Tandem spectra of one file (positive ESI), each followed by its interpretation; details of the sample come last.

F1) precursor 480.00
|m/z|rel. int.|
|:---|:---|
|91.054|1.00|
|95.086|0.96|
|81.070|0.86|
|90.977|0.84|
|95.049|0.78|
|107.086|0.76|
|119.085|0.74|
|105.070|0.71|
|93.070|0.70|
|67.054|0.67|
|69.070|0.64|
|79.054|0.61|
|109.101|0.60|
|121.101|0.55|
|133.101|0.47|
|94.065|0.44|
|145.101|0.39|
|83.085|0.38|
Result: Likely metal adduct ion. A better scan would help confirm this. Confidence 0.72. RT = 990 s

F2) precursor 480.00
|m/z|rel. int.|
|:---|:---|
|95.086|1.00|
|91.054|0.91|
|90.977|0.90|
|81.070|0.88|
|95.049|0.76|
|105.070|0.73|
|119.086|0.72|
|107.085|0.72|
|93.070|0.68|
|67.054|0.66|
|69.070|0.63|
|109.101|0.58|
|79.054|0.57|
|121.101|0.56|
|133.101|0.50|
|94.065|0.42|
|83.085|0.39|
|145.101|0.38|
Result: Likely metal adduct ion. A better scan would help confirm this. Confidence 0.72. RT = 992 s

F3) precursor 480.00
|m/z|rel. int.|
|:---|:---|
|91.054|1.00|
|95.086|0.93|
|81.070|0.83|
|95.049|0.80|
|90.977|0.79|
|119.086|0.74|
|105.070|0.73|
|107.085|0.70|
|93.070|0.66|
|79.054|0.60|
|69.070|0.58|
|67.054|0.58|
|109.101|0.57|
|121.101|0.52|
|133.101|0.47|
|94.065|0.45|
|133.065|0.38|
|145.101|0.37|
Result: Likely metal adduct ion. A better scan would help confirm this. Confidence 0.72. RT = 989 s

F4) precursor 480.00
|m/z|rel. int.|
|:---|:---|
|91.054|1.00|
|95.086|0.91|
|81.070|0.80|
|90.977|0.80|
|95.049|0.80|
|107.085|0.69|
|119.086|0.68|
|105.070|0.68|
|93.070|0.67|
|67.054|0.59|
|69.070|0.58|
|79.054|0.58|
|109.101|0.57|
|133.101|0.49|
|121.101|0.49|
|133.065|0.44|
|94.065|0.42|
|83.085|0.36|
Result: Likely metal adduct ion. A better scan would help confirm this. Confidence 0.72. RT = 988 s

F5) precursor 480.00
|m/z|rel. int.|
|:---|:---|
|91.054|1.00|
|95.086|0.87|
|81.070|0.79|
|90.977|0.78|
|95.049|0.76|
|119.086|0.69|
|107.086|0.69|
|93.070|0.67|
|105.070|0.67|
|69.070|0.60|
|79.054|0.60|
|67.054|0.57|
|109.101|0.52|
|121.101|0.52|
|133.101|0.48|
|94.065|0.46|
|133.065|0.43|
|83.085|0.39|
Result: Likely metal adduct ion. A better scan would help confirm this. Confidence 0.72. RT = 989 s

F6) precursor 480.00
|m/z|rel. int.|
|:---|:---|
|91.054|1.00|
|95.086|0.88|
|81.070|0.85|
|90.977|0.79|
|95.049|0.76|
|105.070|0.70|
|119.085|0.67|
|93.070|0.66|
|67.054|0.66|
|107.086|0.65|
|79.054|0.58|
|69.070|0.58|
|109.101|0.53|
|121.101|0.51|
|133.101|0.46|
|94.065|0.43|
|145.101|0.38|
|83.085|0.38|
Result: Likely metal adduct ion. A better scan would help confirm this. Confidence 0.72. RT = 989 s

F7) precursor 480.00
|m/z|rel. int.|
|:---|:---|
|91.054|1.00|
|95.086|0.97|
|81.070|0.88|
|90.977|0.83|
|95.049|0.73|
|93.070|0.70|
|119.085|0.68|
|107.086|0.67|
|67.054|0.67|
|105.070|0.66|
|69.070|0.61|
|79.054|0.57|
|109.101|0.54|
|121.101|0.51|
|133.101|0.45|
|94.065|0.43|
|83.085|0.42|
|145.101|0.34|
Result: Likely metal adduct ion. A better scan would help confirm this. Confidence 0.72. RT = 991 s

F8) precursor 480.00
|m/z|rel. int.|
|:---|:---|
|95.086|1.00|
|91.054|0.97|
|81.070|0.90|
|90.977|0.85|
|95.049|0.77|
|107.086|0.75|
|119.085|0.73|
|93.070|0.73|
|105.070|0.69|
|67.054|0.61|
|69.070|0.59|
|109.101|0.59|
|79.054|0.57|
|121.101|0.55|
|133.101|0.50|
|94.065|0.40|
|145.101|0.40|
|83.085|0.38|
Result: Likely metal adduct ion. A better scan would help confirm this. Confidence 0.72. RT = 992 s

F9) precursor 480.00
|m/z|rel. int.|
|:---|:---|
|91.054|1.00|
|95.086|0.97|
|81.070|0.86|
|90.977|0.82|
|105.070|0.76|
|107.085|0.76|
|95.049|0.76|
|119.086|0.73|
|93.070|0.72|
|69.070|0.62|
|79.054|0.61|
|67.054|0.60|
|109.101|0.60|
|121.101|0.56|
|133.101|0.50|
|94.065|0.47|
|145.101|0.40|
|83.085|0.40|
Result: Likely metal adduct ion. A better scan would help confirm this. Confidence 0.72. RT = 990 s

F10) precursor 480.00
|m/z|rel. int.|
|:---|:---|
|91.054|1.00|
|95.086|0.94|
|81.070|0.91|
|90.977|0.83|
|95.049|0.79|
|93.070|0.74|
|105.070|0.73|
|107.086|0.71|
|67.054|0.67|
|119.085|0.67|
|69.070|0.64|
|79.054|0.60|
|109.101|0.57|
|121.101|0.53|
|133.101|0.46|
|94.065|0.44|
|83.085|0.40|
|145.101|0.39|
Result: Likely metal adduct ion. A better scan would help confirm this. Confidence 0.72. RT = 990 s

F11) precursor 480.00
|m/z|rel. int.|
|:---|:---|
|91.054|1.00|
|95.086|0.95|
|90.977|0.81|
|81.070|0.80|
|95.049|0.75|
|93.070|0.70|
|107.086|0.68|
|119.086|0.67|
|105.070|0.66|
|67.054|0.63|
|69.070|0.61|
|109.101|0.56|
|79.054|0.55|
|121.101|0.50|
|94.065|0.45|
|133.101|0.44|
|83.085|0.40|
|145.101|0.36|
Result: Likely metal adduct ion. A better scan would help confirm this. Confidence 0.72. RT = 991 s

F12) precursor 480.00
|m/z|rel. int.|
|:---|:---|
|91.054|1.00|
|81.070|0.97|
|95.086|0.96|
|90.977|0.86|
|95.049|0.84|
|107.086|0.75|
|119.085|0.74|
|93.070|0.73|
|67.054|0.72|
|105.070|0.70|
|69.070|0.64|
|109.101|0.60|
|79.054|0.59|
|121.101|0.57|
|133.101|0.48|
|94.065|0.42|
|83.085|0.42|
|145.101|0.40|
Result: Likely metal adduct ion. A better scan would help confirm this. Confidence 0.72. RT = 991 s

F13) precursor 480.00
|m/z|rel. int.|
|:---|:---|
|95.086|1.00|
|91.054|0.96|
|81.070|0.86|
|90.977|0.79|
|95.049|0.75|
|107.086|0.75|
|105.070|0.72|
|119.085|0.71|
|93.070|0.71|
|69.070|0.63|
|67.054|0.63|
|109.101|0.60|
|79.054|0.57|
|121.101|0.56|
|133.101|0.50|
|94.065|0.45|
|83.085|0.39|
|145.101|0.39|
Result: Likely metal adduct ion. A better scan would help confirm this. Confidence 0.72. RT = 992 s

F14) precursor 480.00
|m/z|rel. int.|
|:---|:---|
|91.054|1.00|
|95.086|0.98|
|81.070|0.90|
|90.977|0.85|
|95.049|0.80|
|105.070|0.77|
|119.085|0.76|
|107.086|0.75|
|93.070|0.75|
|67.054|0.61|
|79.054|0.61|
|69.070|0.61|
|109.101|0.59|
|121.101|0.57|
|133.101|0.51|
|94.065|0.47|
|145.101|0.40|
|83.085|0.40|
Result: Likely metal adduct ion. A better scan would help confirm this. Confidence 0.72. RT = 990 s

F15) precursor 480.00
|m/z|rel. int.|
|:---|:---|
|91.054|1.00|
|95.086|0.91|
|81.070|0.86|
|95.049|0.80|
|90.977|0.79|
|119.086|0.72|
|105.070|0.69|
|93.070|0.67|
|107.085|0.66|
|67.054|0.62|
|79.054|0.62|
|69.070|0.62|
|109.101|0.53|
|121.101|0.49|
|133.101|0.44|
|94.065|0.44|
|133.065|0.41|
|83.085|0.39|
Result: Likely metal adduct ion. A better scan would help confirm this. Confidence 0.72. RT = 989 s

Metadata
Species named by the depositors: Water
Sample: method: in-house method, reversed-phase LC-HRMS; material: drinking water passive sampler extract
Repository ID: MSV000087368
